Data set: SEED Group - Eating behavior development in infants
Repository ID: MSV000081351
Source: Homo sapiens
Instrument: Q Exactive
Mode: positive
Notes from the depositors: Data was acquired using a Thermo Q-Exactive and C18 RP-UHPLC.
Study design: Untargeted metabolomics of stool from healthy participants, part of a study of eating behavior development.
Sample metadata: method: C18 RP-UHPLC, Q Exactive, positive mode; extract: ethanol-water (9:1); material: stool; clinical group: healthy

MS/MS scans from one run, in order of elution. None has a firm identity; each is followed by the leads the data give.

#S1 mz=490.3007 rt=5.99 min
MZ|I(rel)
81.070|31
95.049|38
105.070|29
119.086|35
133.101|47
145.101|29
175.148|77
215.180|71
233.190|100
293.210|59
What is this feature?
Ion C24H44NO9+, likely [M+NH4]+ of C24H40O9; structure open.
Fragment ions: m/z 81.070 C6H9+ | m/z 95.049 C6H7O+ | m/z 105.070 C8H9+ | m/z 119.086 C9H11+ | m/z 145.101 C11H13+ | m/z 175.148 C13H19+ | m/z 215.180 C16H23+ | m/z 233.190 C16H25O+ | m/z 293.210 C18H29O3+

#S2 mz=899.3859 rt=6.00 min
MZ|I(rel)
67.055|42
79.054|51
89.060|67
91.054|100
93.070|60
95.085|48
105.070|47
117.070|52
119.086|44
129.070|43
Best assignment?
Small ions: 129.070 C10H9+, 119.086 C9H11+, 117.070 C9H9+, 105.070 C8H9+, 95.085 C7H11+, 93.070 C7H9+, 91.054 C7H7+, 89.060 C4H9O2+, 79.054 C6H7+, 67.055 C5H7+.

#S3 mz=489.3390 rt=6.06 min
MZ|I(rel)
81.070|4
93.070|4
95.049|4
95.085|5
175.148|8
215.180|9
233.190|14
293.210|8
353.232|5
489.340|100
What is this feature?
[M+Na]+ of C24H50O8; a weak lead is CCCCCCCCCCOCCOCCOCCOCCOCCOCCOCCO or something close to it. This ion alone may not settle the call.
Fragment ions: m/z 81.070 C6H9+ | m/z 93.070 C7H9+ | m/z 95.049 C6H7O+ | m/z 95.085 C7H11+ | m/z 175.148 C13H19+ | m/z 215.180 C16H23+ | m/z 233.190 C16H25O+ | m/z 489.340 C24H50NaO8+ (precursor)

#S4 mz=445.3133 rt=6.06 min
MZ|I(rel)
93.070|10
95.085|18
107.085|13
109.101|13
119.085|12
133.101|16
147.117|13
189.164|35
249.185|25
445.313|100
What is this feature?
Small ions: 147.117 C11H15+, 119.085 C9H11+, 109.101 C8H13+, 107.085 C8H11+, 95.085 C7H11+, 93.070 C7H9+.

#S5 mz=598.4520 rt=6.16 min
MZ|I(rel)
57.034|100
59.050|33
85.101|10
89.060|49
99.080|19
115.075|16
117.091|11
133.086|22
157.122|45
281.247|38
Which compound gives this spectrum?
Ion C30H64NO10+, likely [M+NH4]+ of C30H60O10; structure open.
Possible structures for C30H60O10 [M+NH4]+ (probability): 0.07 C=CCOCC(C)OCC(C)OCC(C)OCC(C)OCC(C)OCC(C)OCC(C)OCC(C)OCC(C)O (in silico) | 0.04 C=CCOC(C)COC(C)COC(C)COC(C)COC(C)COC(C)COC(C)COC(C)COC(C)CO (in silico) | 0.89 none of these
Fragment ions: m/z 57.034 C3H5O+ | m/z 59.050 C3H7O+ | m/z 85.101 C6H13+ | m/z 89.060 C4H9O2+ | m/z 99.080 C6H11O+ | m/z 115.075 C6H11O2+ | m/z 117.091 C6H13O2+ | m/z 157.122 C9H17O2+ | m/z 281.247 C18H33O2+

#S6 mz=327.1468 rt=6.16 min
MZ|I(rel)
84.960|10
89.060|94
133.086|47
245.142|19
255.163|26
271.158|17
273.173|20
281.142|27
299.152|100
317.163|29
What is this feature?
Losses from the precursor: CO to 299.152, CH2O2 to 281.142. Small ions: 89.060 C4H9O2+.

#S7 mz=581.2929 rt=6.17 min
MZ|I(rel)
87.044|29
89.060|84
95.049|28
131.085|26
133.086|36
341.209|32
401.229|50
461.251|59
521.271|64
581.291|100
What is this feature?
Tentative composition C28H46NaO11+. This ion alone may not settle the call.
Fragment ions: m/z 87.044 C4H7O2+ | m/z 89.060 C4H9O2+ | m/z 95.049 C6H7O+ | m/z 131.085 C10H11+ | m/z 341.209 C20H30NaO3+ | m/z 401.229 C22H34NaO5+ | m/z 521.271 C26H42NaO9+ | m/z 581.291 C28H46NaO11+ (precursor)

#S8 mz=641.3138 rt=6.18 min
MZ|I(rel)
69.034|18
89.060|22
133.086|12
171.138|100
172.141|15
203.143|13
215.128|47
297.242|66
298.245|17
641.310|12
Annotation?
Tentative formulas, best first: C32H49O13+ 0.18. Small ions: 89.060 C4H9O2+, 69.034 C4H5O+.

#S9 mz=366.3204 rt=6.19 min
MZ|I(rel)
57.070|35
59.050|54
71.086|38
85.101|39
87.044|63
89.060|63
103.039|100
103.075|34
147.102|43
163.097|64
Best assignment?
Ion C19H44NO5+, likely [M+NH4]+ of C19H40O5; structure open. This scan alone may not settle the call.
Fragment ions: m/z 57.070 C4H9+ | m/z 59.050 C3H7O+ | m/z 71.086 C5H11+ | m/z 85.101 C6H13+ | m/z 87.044 C4H7O2+ | m/z 103.039 C4H7O3+ | m/z 103.075 C5H11O2+ | m/z 147.102 C7H15O3+ | m/z 163.097 C7H15O4+

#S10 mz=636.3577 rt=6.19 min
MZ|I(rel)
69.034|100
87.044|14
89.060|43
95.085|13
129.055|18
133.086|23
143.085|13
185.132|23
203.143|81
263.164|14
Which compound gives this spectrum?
Tentative formulas, best first: C30H54NO13+ 0.73. The first would be C30H50O13 as [M+NH4]+. If C30H54NO13+: peaks explained: 263.164 C16H23O3+, 203.143 C14H19O+, 185.132 C14H17+, 143.085 C11H11+, 129.055 C6H9O3+, 95.085 C7H11+, 89.060 C4H9O2+, 87.044 C4H7O2+, 69.034 C4H5O+.

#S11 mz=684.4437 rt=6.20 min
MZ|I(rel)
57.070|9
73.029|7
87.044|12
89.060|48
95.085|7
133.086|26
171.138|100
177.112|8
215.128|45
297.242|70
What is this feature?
Tentative formulas, best first: C33H67NO11P+ 0.38; C38H63NNaO8+ 0.08. Small ions: 95.085 C7H11+, 89.060 C4H9O2+, 87.044 C4H7O2+, 73.029 C3H5O2+, 57.070 C4H9+.

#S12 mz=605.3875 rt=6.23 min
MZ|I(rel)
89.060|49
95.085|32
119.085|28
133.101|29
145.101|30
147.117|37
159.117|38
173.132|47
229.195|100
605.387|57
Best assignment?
Tentative composition C29H58NaO11+. This ion alone may not settle the call.
Fragment ions: m/z 89.060 C4H9O2+ | m/z 95.085 C7H11+ | m/z 119.085 C9H11+ | m/z 145.101 C11H13+ | m/z 147.117 C11H15+ | m/z 159.117 C12H15+ | m/z 173.132 C13H17+ | m/z 229.195 C17H25+ | m/z 605.387 C29H58NaO11+ (precursor)

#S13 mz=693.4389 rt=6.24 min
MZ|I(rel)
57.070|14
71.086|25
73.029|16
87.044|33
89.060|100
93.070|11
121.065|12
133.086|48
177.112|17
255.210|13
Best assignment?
Ion C33H66NaO13+, likely [M+Na]+ of C33H66O13; structure open. This ion alone may not settle the call.
Fragment ions: m/z 57.070 C4H9+ | m/z 71.086 C5H11+ | m/z 73.029 C3H5O2+ | m/z 87.044 C4H7O2+ | m/z 89.060 C4H9O2+ | m/z 93.070 C7H9+ | m/z 121.065 C8H9O+ | m/z 255.210 C19H27+

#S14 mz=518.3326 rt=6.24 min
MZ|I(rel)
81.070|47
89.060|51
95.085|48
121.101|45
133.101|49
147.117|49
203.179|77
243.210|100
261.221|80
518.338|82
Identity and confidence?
Tentative formulas, best first: C26H48NO9+ 0.67. If C26H48NO9+: peaks explained: 261.221 C18H29O+, 243.210 C18H27+, 203.179 C15H23+, 147.117 C11H15+, 121.101 C9H13+, 95.085 C7H11+, 89.060 C4H9O2+, 81.070 C6H9+.

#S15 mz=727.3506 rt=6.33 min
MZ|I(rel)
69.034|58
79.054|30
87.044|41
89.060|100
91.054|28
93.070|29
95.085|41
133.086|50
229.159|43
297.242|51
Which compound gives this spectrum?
Tentative formulas, best first: C36H55O15+ 0.34; C31H55N2O17+ 0.10. Small ions: 95.085 C7H11+, 93.070 C7H9+, 91.054 C7H7+, 89.060 C4H9O2+, 87.044 C4H7O2+, 79.054 C6H7+, 69.034 C4H5O+.

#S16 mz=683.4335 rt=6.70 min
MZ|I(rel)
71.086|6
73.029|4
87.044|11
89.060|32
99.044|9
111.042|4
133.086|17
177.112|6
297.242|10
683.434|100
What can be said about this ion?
Ion C35H64NaO11+, likely [M+Na]+ of C35H64O11; structure open. This scan alone may not settle the call.
Possible structures for C35H64O11 [M+Na]+ (probability): 0.10 CCCCCCC(C)(C)c1ccc(OCCOCCOCCOCCOCCOCCOCCOCCOCCOCCO)cc1 | 0.05 CCCCCCCCCc1ccc(OCCOCCOCCOCCOCCOCCOCCOCCOCCOCCO)cc1 | 0.85 none of these
Fragment ions: m/z 71.086 C5H11+ | m/z 73.029 C3H5O2+ | m/z 87.044 C4H7O2+ | m/z 89.060 C4H9O2+ | m/z 99.044 C5H7O2+ | m/z 111.042 C4H8NaO2+ | m/z 297.242 C18H33O3+ | m/z 683.434 C35H64NaO11+ (precursor)

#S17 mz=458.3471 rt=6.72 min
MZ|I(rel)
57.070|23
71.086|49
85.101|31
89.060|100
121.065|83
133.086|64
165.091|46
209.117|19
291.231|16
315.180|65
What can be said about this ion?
[M+NH4]+ of C25H44O6; a weak lead is CCCCCCCCCc1ccc(OCCOCCOCCOCCOCCO)cc1 or something close to it.
Possible structures for C25H44O6 [M+NH4]+ (probability): 0.28 CCCCCCC(C)(C)c1ccc(OCCOCCOCCOCCOCCO)cc1 | 0.14 CCCCCCCCCc1ccc(OCCOCCOCCOCCOCCO)cc1 | 0.58 none of these
Fragment ions: m/z 57.070 C4H9+ | m/z 71.086 C5H11+ | m/z 85.101 C6H13+ | m/z 121.065 C8H9O+ | m/z 165.091 C10H13O2+ | m/z 209.117 C12H17O3+ | m/z 315.180 C16H27O6+

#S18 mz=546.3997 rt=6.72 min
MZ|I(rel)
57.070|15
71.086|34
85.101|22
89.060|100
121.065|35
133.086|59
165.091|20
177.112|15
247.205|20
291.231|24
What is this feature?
[M+NH4]+ of C29H52O8; a weak lead is CCCCCCCCCc1ccc(OCCOCCOCCOCCOCCOCCOCCO)cc1 or something close to it. Likely class: Benzene and substituted derivatives.
Possible structures for C29H52O8 [M+NH4]+ (probability): 0.22 CCCCCCCCCc1ccc(OCCOCCOCCOCCOCCOCCOCCO)cc1 | 0.18 CCCCCCC(C)(C)c1ccc(OCCOCCOCCOCCOCCOCCOCCO)cc1 | 0.60 none of these
Fragment ions: m/z 57.070 C4H9+ | m/z 71.086 C5H11+ | m/z 85.101 C6H13+ | m/z 121.065 C8H9O+ | m/z 165.091 C10H13O2+ | m/z 247.205 C17H27O+ | m/z 291.231 C19H31O2+

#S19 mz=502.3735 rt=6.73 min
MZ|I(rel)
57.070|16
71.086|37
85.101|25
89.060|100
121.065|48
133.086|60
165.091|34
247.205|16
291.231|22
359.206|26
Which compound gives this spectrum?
[M+NH4]+ of C27H48O7; a weak lead is CCCCCCCCCc1ccc(OCCOCCOCCOCCOCCOCCO)cc1 or something close to it.
Possible structures for C27H48O7 [M+NH4]+ (probability): 0.21 CCCCCCC(C)(C)c1ccc(OCCOCCOCCOCCOCCOCCO)cc1 | 0.14 CCCCCCCCCc1ccc(OCCOCCOCCOCCOCCOCCO)cc1 | 0.65 none of these
Fragment ions: m/z 57.070 C4H9+ | m/z 71.086 C5H11+ | m/z 85.101 C6H13+ | m/z 121.065 C8H9O+ | m/z 165.091 C10H13O2+ | m/z 247.205 C17H27O+ | m/z 359.206 C18H31O7+

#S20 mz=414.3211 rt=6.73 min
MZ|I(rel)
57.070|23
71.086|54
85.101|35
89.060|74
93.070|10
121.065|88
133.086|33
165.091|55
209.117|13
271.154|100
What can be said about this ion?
[M+NH4]+ of C23H40O5; a weak lead is nonoxynol 4, CCCCCCCCCc1ccc(OCCOCCOCCOCCO)cc1 or something close to it.
Possible structures for C23H40O5 [M+NH4]+ (probability): 0.30 CCCCCCC(C)(C)c1ccc(OCCOCCOCCOCCO)cc1 | 0.19 nonoxynol 4, CCCCCCCCCc1ccc(OCCOCCOCCOCCO)cc1 | 0.51 none of these
Fragment ions: m/z 57.070 C4H9+ | m/z 71.086 C5H11+ | m/z 85.101 C6H13+ | m/z 93.070 C7H9+ | m/z 121.065 C8H9O+ | m/z 165.091 C10H13O2+ | m/z 209.117 C12H17O3+ | m/z 271.154 C14H23O5+

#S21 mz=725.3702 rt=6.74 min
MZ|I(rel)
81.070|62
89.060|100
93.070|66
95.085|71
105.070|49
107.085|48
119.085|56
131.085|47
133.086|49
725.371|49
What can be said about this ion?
Tentative formulas, best first: C35H58NaO14+ 0.21. Small ions: 131.085 C10H11+, 119.085 C9H11+, 107.085 C8H11+, 105.070 C8H9+, 95.085 C7H11+, 93.070 C7H9+, 89.060 C4H9O2+, 81.070 C6H9+.

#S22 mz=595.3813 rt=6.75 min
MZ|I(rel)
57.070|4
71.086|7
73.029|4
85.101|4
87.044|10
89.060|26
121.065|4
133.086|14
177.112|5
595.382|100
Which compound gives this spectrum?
Likely CCCCCCCCCc1ccc(OCCOCCOCCOCCOCCOCCOCCOCCO)cc1 (C31H56O9, [M+Na]+).
Possible structures for C31H56O9 [M+Na]+ (probability): 0.72 CCCCCCCCCc1ccc(OCCOCCOCCOCCOCCOCCOCCOCCO)cc1 | 0.28 none of these
Fragment ions: m/z 57.070 C4H9+ (piece *CCCC) | m/z 71.086 C5H11+ (piece *CCCCC) | m/z 73.029 C3H5O2+ | m/z 85.101 C6H13+ (piece *CCCCCC) | m/z 87.044 C4H7O2+ | m/z 121.065 C8H9O+ | m/z 595.382 C31H56NaO9+ (precursor)

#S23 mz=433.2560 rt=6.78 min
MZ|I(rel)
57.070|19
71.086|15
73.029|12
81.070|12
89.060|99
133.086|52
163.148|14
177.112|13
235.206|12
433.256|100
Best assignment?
Tentative composition C23H38NaO6+. This ion alone may not settle the call.
Fragment ions: m/z 57.070 C4H9+ | m/z 71.086 C5H11+ | m/z 73.029 C3H5O2+ | m/z 81.070 C6H9+ | m/z 163.148 C12H19+ | m/z 235.206 C16H27O+ | m/z 433.256 C23H38NaO6+ (precursor)

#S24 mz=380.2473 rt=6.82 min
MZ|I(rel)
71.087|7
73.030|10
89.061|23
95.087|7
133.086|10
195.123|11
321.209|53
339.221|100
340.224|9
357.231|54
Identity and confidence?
Not annotated.

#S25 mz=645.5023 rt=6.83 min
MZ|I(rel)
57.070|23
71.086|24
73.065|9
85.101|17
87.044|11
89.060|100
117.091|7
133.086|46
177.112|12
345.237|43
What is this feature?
Tentative formulas, best first: C35H69N2O8+ 0.24. Small ions: 89.060 C4H9O2+, 87.044 C4H7O2+, 85.101 C6H13+, 73.065 C4H9O+, 71.086 C5H11+, 57.070 C4H9+.

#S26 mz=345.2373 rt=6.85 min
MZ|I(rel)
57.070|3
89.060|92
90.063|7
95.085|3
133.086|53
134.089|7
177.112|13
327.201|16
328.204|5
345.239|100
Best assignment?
Small ions: 89.060 C4H9O2+.

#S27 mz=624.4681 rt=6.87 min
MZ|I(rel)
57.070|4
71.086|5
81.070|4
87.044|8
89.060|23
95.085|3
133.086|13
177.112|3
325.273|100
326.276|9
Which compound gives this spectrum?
Tentative composition C32H66NO10+.
Fragment ions: m/z 71.086 C5H11+ | m/z 87.044 C4H7O2+ | m/z 89.060 C4H9O2+ | m/z 325.273 C20H37O3+

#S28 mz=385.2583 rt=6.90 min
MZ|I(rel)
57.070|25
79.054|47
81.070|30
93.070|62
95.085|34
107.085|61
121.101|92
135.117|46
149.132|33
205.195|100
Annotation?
Ion C21H37O6+, likely [M+H]+ of C21H36O6; structure open.
Fragment ions: m/z 57.070 C4H9+ | m/z 79.054 C6H7+ | m/z 81.070 C6H9+ | m/z 93.070 C7H9+ | m/z 95.085 C7H11+ | m/z 107.085 C8H11+ | m/z 121.101 C9H13+ | m/z 135.117 C10H15+ | m/z 149.132 C11H17+ | m/z 205.195 C15H25+

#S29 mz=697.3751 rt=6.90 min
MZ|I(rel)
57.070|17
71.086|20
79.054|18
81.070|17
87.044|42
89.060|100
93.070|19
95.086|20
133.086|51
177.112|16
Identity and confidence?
Tentative formulas, best first: C31H57N2O15+ 0.18; C36H57O13+ 0.10. Small ions: 95.086 C7H11+, 93.070 C7H9+, 89.060 C4H9O2+, 87.044 C4H7O2+, 81.070 C6H9+, 79.054 C6H7+, 71.086 C5H11+, 57.070 C4H9+.

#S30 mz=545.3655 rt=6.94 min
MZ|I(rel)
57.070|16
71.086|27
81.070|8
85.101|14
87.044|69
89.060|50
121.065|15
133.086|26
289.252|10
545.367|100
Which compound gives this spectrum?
Tentative formulas, best first: C29H53O9+ 0.13. Small ions: 121.065 C8H9O+, 89.060 C4H9O2+, 87.044 C4H7O2+, 85.101 C6H13+, 81.070 C6H9+, 71.086 C5H11+, 57.070 C4H9+.

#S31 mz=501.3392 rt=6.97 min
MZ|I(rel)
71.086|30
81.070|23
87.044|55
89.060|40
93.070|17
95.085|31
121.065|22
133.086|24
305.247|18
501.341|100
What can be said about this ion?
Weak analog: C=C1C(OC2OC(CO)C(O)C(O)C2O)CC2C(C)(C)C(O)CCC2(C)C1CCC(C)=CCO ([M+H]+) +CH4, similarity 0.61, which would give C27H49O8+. Tentative formulas, best first: C27H49O8+ 0.12. Small ions: 121.065 C8H9O+, 95.085 C7H11+, 93.070 C7H9+, 89.060 C4H9O2+, 87.044 C4H7O2+, 81.070 C6H9+, 71.086 C5H11+.

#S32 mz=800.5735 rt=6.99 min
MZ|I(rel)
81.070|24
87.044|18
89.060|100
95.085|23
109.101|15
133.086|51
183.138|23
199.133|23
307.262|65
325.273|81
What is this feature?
Tentative composition C40H82NO14+.
Possible structures for C40H78O14 [M+NH4]+ (probability): 0.19 CCCCCCC(O)CC=CCCCCCCCC(=O)OCCOCCOCCOCCOCCOCCOCCOCCOCCOCCOCCO (in silico) | 0.81 none of these
Fragment ions: m/z 81.070 C6H9+ | m/z 87.044 C4H7O2+ | m/z 89.060 C4H9O2+ | m/z 95.085 C7H11+ | m/z 109.101 C8H13+ | m/z 183.138 C11H19O2+ | m/z 199.133 C11H19O3+ | m/z 307.262 C20H35O2+ | m/z 325.273 C20H37O3+

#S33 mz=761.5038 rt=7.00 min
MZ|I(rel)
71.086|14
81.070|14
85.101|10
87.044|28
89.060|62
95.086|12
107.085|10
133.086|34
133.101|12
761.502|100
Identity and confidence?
Small ions: 107.085 C8H11+, 95.086 C7H11+, 89.060 C4H9O2+, 87.044 C4H7O2+, 85.101 C6H13+, 81.070 C6H9+, 71.086 C5H11+.

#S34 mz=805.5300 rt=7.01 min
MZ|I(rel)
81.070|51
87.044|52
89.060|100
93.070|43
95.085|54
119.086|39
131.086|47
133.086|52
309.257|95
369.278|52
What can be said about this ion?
Small ions: 131.086 C10H11+, 119.086 C9H11+, 95.085 C7H11+, 93.070 C7H9+, 89.060 C4H9O2+, 87.044 C4H7O2+, 81.070 C6H9+.
